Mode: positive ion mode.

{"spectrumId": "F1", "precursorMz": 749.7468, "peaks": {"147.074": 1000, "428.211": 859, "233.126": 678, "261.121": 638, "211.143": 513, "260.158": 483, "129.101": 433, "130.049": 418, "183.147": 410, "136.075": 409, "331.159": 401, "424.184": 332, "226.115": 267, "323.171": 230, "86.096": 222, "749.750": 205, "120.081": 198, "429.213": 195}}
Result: Small ions: 136.075 C8H10NO+, 120.081 C8H10N+, 86.096 C5H12N+. Possible markers: 136.075 (tyrosine immonium), 120.081 (phenylalanine immonium), 86.096 (leucine or isoleucine immonium). RT = 221 s

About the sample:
Species: Mus musculus
Instrument: impact
Preparation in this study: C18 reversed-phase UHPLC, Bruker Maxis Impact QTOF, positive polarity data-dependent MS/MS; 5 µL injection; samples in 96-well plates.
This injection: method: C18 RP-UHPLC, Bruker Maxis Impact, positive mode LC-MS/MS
